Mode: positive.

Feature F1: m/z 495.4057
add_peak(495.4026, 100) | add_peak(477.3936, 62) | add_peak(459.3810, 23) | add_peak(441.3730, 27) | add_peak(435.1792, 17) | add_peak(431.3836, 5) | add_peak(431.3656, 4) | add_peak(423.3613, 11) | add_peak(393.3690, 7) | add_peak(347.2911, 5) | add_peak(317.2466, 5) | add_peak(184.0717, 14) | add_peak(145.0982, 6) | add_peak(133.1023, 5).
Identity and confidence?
Likely formula C30H54O5 ([M+H]+, ion C30H55O5+). Retention time: 1.9 min.
Peaks:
184.0717: C9H12O4+•
393.3690: C26H49O2+ (loss of C4H6O3)
423.3613: C30H47O+ (loss of H8O4)
441.3730: C30H49O2+ (loss of 3 H2O)
459.3810: C30H51O3+ (loss of 2 H2O)
477.3936: C30H53O4+ (loss of H2O)
495.4026: C30H55O5+ (precursor)

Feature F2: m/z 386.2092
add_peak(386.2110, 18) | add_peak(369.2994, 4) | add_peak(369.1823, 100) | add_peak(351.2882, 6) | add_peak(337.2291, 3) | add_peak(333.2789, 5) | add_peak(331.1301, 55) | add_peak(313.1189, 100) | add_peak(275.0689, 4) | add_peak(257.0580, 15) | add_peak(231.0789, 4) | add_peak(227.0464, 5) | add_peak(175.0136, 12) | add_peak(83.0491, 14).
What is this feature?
Tentative composition C19H33NO5P+. Retention time: 0.8 min.
Peaks:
83.0491: C5H7O+
227.0464: C10H12O4P+ (loss of C9H21NO)
257.0580: C11H14O5P+ (loss of C8H19N)
313.1189: C15H22O5P+ (loss of C4H11N)
369.1823: C19H30O5P+ (loss of NH3)
386.2110: C19H33NO5P+ (precursor)

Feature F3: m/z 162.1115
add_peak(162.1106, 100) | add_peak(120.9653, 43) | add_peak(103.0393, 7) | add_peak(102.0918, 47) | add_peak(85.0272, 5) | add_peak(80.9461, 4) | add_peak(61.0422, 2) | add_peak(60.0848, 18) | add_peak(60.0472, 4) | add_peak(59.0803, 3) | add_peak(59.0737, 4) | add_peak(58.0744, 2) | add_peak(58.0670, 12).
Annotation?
Ion formula C7H16NO3+; adduct and structure open. Retention time: 0.4 min.

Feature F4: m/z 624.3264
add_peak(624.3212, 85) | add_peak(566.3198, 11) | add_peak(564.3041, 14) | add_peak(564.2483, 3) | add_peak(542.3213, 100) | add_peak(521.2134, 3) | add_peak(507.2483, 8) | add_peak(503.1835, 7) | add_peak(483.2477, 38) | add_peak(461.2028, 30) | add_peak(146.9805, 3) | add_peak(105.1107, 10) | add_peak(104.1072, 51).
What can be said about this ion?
Mass differences fit C2H4O2 to 564.3041. Small ions: 104.1072 C5H14NO+. No confident formula. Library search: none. Retention time: 1.3 min.

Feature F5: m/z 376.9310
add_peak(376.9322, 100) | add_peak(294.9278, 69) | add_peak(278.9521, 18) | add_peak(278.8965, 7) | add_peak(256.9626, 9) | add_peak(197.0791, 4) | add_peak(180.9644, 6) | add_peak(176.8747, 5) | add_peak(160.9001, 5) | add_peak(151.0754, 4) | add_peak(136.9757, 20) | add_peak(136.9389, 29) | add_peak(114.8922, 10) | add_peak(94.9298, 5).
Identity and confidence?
Likely inorganic or metal-containing ion. Retention time: 0.5 min.

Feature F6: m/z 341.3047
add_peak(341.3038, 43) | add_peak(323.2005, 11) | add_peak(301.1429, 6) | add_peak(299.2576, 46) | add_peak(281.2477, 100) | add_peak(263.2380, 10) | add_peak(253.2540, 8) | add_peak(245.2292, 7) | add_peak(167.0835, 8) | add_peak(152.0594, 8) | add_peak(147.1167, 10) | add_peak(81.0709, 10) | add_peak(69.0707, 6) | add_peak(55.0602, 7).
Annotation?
Mass differences fit C3H6 to 299.2576. Tentative formulas, best first: C21H41O3+, score 0.63. If C21H41O3+: main product ions: 299.2576 C18H35O3+, 281.2477 C18H33O2+, 263.2380 C18H31O+, 147.1167 C11H15+, 69.0707 C5H9+. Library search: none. Retention time: 1.0 min.

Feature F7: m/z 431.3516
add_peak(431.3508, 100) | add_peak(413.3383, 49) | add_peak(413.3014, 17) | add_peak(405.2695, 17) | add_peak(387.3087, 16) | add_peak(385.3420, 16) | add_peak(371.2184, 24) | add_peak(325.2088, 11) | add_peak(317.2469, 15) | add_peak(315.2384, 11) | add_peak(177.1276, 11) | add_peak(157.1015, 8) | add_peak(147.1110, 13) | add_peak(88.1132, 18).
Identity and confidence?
Tentative composition C28H47O3+. Retention time: 1.1 min.

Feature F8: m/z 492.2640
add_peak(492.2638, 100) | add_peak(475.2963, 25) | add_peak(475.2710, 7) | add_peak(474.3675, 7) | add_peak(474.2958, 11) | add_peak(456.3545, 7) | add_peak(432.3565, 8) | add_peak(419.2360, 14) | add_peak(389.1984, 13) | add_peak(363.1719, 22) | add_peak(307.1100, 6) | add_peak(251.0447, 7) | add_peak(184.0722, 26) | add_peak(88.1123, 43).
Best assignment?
Small ions: 88.1123 C5H14N+. No confident formula. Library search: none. Retention time: 0.9 min.

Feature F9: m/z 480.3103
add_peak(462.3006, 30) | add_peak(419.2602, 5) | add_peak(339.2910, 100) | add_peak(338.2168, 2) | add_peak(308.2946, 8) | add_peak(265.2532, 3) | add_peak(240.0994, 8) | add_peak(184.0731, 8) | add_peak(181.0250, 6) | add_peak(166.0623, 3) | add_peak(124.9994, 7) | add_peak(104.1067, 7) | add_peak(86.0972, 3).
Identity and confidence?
Ion formula C23H47NO7P+; adduct and structure open. Retention time: 1.8 min.

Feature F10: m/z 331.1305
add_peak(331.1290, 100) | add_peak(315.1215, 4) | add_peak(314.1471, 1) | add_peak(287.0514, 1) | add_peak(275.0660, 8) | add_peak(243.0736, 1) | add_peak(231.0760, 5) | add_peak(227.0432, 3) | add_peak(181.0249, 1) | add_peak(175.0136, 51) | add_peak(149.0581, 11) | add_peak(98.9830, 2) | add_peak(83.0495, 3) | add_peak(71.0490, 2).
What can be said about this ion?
Mass differences fit C4H8 to 275.0660. Small ions: 83.0495 C5H7O+. No confident formula. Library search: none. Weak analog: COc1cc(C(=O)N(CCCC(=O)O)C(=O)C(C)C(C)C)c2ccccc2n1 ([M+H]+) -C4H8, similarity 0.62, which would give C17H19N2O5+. Retention time: 0.7 min.

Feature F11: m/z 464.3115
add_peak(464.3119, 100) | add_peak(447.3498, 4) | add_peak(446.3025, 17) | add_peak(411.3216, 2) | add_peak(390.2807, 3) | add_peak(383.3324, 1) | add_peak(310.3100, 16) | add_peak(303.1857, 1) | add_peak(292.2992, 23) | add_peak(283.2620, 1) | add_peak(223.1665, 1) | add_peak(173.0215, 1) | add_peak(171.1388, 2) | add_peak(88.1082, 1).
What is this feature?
Probably LPE O-18:2, C23H46NO6P, as [M+H]+. Retention time: 2.2 min.
Peaks:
173.0215: C3H10O6P+
292.2992: C20H38N+ (loss of C3H9O6P)
310.3100: C20H40NO+ (loss of C3H7O5P)
446.3025: C23H45NO5P+ (loss of H2O)
464.3119: C23H47NO6P+ (precursor)

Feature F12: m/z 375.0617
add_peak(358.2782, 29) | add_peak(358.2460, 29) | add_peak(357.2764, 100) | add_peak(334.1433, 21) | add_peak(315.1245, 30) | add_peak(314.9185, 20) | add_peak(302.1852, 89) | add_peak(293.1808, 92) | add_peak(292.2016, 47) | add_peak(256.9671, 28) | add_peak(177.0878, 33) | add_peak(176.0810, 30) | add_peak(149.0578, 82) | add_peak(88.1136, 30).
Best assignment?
No confident formula. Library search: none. Retention time: 0.6 min.

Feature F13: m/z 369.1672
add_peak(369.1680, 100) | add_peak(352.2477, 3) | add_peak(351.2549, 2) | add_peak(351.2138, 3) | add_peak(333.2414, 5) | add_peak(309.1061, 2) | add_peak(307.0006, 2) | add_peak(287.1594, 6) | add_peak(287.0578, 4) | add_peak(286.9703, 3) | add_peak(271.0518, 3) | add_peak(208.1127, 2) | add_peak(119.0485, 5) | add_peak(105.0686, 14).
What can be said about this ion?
Tentative composition C20H26NaO5+. Retention time: 0.5 min.

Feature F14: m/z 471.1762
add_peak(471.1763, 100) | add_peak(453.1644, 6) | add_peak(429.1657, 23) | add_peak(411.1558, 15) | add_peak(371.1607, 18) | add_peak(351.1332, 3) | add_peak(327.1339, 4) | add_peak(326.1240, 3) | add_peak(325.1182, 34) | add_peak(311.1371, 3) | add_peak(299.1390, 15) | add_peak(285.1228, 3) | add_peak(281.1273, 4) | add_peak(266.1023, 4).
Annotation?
Mass differences fit H2O to 453.1644, C2H2O to 429.1657, C6H10O4 to 325.1182. Tentative formulas, best first: C24H27N2O8+, score 0.47. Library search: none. Retention time: 0.3 min.

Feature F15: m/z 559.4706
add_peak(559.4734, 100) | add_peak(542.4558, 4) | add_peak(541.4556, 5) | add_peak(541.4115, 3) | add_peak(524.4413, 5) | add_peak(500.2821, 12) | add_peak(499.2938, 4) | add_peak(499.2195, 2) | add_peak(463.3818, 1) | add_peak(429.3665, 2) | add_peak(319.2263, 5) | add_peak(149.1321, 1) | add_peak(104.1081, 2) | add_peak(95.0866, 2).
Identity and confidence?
Mass differences fit H2O to 541.4556. Small ions: 149.1321 C11H17+. No confident formula. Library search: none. Retention time: 2.1 min.

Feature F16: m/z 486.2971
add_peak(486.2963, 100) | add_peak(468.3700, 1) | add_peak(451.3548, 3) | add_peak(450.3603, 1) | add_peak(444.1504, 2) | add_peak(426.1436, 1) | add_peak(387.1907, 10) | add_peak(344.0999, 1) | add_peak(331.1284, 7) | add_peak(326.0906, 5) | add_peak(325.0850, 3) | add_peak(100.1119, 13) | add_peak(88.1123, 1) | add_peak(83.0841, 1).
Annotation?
Small ions: 100.1119 C6H14N+, 88.1123 C5H14N+. Tentative formulas, best first: C25H45NO6P+, score 0.09. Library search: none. Retention time: 0.8 min.

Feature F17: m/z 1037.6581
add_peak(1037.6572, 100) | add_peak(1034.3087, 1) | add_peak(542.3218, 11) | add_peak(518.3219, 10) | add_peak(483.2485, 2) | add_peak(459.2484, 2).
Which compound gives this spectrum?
Tentative composition C50H100N2NaO14P2+. Another ion of the same compound would help confirm this. Retention time: 1.5 min.

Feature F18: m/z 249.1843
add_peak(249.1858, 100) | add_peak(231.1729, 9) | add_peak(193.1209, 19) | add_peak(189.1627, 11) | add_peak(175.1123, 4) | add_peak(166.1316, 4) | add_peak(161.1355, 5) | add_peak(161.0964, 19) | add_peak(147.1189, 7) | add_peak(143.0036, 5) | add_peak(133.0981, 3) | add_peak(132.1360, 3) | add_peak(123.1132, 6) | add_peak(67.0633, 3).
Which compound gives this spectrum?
Tentative composition C16H25O2+. A better scan would help confirm this. Retention time: 1.1 min.
Peaks:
161.0964: C11H13O+ (loss of C5H12O)
175.1123: C12H15O+ (loss of C4H10O)
189.1627: C14H21+ (loss of C2H4O2)
193.1209: C12H17O2+ (loss of C4H8)
231.1729: C16H23O+ (loss of H2O)
249.1858: C16H25O2+ (precursor)

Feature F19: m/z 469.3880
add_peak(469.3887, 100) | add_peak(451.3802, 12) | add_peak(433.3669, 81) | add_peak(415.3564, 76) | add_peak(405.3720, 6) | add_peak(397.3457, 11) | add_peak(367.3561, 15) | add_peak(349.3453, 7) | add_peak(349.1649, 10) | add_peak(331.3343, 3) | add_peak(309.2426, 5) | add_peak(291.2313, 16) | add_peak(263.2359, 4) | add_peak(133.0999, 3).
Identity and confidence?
Likely formula C28H52O5 ([M+H]+, ion C28H53O5+). Retention time: 1.4 min.
Peaks:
263.2359: C18H31O+
309.2426: C19H33O3+ (loss of C9H20O2)
331.3343: C24H43+ (loss of C4H10O5)
349.3453: C24H45O+ (loss of C4H8O4)
367.3561: C24H47O2+ (loss of C4H6O3)
397.3457: C28H45O+ (loss of H8O4)
405.3720: C27H49O2+ (loss of CH2O2 + H2O)
415.3564: C28H47O2+ (loss of 3 H2O)
433.3669: C28H49O3+ (loss of 2 H2O)
469.3887: C28H53O5+ (precursor)

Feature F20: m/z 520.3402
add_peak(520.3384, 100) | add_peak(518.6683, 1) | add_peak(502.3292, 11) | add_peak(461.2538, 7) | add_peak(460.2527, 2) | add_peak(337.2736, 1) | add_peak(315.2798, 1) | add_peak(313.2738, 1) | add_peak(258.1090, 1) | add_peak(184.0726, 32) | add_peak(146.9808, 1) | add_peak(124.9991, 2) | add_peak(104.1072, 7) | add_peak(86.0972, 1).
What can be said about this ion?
Tentatively the lipid LPC 18:2 (C26H50NO7P, [M+H]+). Retention time: 1.5 min.
Peaks:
86.0972: C5H12N+
104.1072: C5H14NO+
124.9991: C2H6O4P+
184.0726: C5H15NO4P+
502.3292: C26H49NO6P+ (loss of H2O)
520.3384: C26H51NO7P+ (precursor)

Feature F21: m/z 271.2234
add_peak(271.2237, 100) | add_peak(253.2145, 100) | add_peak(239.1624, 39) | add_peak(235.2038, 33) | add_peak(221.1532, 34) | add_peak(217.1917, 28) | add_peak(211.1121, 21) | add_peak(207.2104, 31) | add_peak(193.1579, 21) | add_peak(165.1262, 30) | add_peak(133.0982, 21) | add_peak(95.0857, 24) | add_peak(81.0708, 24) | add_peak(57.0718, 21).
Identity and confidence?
Mass differences fit 3 H2O to 217.1917. No confident formula. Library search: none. Retention time: 0.7 min.

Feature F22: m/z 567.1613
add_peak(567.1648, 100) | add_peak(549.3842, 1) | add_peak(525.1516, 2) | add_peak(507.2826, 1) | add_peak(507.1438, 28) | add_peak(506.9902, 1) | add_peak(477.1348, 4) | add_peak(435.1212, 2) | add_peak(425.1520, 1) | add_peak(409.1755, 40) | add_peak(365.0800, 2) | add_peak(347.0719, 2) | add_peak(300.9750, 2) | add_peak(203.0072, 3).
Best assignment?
Tentative formulas, best first: C24H33NaO12P+, score 0.09. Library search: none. Retention time: 0.7 min.

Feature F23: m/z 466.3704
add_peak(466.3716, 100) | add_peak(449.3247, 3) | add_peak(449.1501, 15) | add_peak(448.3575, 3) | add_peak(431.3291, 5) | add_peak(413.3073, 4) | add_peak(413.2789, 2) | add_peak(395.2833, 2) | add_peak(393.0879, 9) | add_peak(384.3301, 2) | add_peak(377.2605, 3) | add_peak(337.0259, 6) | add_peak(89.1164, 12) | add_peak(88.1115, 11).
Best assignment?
Mass differences fit H2O to 448.3575. Small ions: 88.1115 C5H14N+. No confident formula. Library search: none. Retention time: 0.6 min.

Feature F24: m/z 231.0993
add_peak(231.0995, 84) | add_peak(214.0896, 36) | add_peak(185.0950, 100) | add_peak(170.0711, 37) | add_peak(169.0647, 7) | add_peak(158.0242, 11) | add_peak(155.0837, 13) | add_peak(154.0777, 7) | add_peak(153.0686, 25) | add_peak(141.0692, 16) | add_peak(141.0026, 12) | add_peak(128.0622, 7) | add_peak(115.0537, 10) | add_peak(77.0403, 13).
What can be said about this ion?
Small ions: 141.0692 C11H9+, 115.0537 C9H7+. No confident formula. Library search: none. Retention time: 0.5 min.

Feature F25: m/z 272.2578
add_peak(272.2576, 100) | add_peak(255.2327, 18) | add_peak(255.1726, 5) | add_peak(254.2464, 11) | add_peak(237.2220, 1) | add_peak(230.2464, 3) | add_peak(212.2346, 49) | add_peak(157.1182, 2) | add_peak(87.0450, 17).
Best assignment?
Tentative composition C16H34NO2+. This spectrum alone may not be enough to confirm it. Retention time: 1.3 min.

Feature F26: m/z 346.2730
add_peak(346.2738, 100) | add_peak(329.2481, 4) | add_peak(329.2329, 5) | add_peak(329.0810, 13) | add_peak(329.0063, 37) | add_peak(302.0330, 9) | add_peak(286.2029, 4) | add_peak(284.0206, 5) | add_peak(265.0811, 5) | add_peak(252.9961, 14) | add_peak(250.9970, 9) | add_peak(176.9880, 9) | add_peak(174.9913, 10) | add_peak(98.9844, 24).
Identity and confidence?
Tentative composition C22H36NO2+. A better scan would help confirm this. Retention time: 1.7 min.

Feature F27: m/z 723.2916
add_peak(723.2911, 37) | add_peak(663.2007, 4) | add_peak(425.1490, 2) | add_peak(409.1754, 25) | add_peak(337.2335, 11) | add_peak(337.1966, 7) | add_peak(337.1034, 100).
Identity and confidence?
Tentative formulas, best first: C44H44NaO8+, score 0.09. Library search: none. Retention time: 0.8 min.

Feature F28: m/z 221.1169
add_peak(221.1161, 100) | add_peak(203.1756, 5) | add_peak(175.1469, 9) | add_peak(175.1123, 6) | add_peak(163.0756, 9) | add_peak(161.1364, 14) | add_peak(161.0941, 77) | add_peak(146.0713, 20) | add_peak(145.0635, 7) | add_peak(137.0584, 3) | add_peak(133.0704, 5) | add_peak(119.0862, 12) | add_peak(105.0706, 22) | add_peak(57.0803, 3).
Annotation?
Ion formula C13H17O3+; adduct and structure open. Retention time: 1.1 min.

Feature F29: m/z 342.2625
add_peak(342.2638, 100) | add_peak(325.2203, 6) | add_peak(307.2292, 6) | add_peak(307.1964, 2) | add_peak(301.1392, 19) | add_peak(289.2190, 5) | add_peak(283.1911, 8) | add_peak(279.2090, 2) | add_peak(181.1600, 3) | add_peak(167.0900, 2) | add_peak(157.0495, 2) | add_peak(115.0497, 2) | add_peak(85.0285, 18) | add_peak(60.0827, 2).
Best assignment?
Tentative composition C19H36NO4+. Retention time: 0.6 min.

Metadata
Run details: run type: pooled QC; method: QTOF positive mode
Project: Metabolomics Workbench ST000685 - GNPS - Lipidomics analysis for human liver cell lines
